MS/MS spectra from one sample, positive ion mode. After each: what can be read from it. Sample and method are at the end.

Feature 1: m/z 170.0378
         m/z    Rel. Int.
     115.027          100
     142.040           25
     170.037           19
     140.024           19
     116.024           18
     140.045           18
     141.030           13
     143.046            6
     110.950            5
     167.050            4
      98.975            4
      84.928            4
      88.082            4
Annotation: Ion formula probably C8H9ClNO+. Possibly formed in the source. Much of the strong signal is not assigned to this ion. Retention 109 s.

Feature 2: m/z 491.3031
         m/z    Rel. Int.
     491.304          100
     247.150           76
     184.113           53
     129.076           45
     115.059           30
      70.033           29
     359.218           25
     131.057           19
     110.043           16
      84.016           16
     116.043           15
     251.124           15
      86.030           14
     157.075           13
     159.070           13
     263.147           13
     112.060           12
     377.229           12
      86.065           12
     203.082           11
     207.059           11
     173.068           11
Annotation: Low-mass fragments fit 157.075 C10H9N2+. Retention 131 s.

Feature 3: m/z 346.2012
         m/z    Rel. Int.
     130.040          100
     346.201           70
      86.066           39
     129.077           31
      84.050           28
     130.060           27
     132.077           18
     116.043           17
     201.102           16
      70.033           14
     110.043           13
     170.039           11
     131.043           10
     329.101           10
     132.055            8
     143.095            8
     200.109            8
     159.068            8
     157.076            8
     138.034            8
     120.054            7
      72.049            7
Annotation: Low-mass fragments fit 157.076 C10H9N2+, 132.055 C7H6N3+, 130.040 C7H4N3+. Retention 132 s.

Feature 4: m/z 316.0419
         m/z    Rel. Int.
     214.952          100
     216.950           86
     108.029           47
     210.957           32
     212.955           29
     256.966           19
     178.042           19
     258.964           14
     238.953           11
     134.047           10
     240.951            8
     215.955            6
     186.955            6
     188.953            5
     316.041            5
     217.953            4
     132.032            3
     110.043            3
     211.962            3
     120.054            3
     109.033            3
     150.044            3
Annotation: Reads as inorganic or metal-containing ion. Retention 154 s.

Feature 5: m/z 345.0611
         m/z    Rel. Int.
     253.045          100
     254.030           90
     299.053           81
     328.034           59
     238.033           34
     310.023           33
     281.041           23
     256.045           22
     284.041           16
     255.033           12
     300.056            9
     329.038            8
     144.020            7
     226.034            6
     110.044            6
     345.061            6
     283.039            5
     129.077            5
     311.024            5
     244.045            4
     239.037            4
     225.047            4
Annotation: Mass differences fit NH3 to 328.034, H2O + NH3 to 310.023. Tentative formulas, best first: C17H12F2N2O2P+, score 0.74. The first would be C17H11F2N2O2P as [M+H]+. If C17H12F2N2O2P+: fragment formulas: 328.034 C17H9F2NO2P+, 144.020 C5H7NO2P+. Retention 154 s.

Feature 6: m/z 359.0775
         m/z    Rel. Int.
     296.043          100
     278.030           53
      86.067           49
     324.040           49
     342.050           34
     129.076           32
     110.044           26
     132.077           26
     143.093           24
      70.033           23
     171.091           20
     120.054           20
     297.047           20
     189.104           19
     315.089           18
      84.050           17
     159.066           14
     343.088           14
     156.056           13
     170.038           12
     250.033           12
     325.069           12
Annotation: Mass differences fit NH3 to 342.050, H2O + NH3 to 324.040. Retention 156 s.

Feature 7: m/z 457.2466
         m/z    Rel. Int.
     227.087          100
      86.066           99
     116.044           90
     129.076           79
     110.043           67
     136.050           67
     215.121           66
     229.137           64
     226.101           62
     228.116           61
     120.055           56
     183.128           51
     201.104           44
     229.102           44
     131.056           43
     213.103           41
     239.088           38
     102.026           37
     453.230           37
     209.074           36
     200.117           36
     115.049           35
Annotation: Low-mass fragments fit 120.055 C6H6N3+. Retention 158 s.

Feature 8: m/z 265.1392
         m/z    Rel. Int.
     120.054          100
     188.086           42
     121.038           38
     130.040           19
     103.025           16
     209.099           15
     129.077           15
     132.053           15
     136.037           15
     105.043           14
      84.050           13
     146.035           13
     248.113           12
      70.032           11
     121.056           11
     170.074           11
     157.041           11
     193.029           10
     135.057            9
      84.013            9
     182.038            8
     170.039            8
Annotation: Mass differences fit NH3 to 248.113. Low-mass fragments fit 130.040 C7H4N3+. Retention 161 s.

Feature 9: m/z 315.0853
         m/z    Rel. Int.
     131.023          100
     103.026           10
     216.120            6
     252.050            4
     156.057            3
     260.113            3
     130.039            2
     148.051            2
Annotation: Tentative formulas, best first: C11H16N4O5P+, score 0.08. Retention 161 s.

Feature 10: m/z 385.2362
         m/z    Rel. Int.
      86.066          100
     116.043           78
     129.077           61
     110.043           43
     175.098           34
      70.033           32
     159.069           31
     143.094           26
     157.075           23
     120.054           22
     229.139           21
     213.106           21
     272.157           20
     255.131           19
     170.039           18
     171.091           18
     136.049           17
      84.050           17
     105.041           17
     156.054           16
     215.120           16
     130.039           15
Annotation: Low-mass fragments fit 130.039 C7H4N3+. Retention 163 s.

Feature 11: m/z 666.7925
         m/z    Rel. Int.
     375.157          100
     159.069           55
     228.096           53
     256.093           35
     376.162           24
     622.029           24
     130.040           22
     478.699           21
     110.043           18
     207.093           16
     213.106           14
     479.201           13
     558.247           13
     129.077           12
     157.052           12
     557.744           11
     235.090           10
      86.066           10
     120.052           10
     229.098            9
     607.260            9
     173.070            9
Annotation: Low-mass fragments fit 130.040 C7H4N3+. Retention 167 s.

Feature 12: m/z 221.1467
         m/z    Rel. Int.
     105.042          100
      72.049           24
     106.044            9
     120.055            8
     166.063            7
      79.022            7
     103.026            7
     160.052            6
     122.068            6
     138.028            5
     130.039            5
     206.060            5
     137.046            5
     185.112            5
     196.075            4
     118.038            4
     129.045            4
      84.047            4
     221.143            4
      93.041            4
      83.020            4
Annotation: Unknown. Retention 172 s.

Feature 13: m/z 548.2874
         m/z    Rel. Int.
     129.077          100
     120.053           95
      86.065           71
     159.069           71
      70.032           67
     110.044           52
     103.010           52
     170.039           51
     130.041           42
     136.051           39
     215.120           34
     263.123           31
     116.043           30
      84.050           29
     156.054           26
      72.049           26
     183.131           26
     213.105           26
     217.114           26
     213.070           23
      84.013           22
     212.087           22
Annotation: Not annotated. Retention 175 s.

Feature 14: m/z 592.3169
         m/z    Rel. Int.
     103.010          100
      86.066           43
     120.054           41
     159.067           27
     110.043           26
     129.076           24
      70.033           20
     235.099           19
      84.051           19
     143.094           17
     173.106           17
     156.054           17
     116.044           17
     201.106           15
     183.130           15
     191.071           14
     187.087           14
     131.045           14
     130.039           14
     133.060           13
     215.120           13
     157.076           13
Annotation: Low-mass fragments fit 157.076 C10H9N2+, 130.039 C7H4N3+. Retention 178 s.

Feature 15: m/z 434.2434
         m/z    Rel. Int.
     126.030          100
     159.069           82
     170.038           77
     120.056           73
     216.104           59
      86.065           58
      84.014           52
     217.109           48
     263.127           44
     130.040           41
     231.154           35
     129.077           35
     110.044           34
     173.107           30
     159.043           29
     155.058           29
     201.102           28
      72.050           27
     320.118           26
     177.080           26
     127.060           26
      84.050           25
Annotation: Low-mass fragments fit 173.107 C11H13N2+, 130.040 C7H4N3+, 120.056 C6H6N3+. Retention 180 s.

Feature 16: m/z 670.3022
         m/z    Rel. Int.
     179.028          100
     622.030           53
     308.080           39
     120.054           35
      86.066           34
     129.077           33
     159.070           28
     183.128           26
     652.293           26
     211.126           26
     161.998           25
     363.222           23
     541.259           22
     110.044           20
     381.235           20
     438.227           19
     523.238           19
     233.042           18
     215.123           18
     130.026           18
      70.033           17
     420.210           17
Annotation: Mass differences fit H2O to 652.293, C5H7NO3 to 541.259. Retention 183 s.

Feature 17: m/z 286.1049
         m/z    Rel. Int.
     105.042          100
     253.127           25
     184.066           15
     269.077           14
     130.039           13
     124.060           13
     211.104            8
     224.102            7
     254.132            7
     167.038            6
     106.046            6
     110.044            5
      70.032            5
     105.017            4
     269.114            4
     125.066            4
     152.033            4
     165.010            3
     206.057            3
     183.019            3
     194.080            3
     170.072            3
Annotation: Mass differences fit NH3 to 269.077. Tentative formulas, best first: C11H16N3O6+, score 0.39. Retention 189 s.

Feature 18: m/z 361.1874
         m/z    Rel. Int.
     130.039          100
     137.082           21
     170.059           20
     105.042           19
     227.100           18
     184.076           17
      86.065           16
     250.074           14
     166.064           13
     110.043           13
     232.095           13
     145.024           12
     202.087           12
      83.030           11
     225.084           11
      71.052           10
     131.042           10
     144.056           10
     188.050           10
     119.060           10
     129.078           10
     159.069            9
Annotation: Low-mass fragments fit 130.039 C7H4N3+, 119.060 C7H7N2+. Tentative formulas, best first: C18H25N4O4+, score 0.14. Retention 190 s.

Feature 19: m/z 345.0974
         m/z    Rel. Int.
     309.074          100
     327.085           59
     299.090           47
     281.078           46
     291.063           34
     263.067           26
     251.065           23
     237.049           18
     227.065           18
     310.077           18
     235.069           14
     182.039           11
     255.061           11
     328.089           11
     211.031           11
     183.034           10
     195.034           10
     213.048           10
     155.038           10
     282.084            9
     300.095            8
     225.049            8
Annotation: Ion C18H17O7+, likely [M+H]+ of C18H16O7; structure open. Retention 191 s.

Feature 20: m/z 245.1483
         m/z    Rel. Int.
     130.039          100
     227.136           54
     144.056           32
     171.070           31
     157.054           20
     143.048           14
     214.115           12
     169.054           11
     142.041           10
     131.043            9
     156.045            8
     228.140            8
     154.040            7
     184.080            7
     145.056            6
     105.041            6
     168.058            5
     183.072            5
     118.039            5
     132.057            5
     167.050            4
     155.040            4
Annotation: Mass differences fit H2O to 227.136. Low-mass fragments fit 130.039 C7H4N3+. Retention 193 s.

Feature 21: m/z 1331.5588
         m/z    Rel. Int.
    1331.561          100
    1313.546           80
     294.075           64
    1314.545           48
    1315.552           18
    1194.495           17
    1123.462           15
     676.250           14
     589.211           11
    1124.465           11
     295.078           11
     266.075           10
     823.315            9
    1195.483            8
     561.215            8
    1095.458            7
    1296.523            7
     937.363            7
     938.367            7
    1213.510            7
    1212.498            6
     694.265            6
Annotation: Ion formula probably C61H83N14O16S2+. Retention 193 s.
Fragment ions: 1296.523: C61H78N13O15S2+ | 1313.546: C61H81N14O15S2+ | 1314.545: C61H82N14O15S2+• | 1331.561: C61H83N14O16S2+ precursor

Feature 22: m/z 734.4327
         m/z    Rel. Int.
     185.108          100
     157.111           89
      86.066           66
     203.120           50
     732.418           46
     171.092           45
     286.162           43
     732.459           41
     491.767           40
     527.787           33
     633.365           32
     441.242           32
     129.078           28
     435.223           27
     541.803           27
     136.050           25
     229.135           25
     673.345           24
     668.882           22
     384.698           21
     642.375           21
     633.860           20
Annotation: Low-mass fragments fit 171.092 C11H11N2+. Retention 201 s.

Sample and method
Source given for the study: Several mushrooms species
Mass spectrometer: impact HD
Study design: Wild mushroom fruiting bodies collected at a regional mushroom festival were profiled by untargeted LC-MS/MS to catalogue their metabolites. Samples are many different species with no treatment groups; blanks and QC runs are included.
Extract: methanol
Setting: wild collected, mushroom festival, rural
Material: mushroom fruiting body tissue
Title: Mount Pisgah Mushrooms 2019 Samples
Keywords: Mushrooms, Mount Pisgah
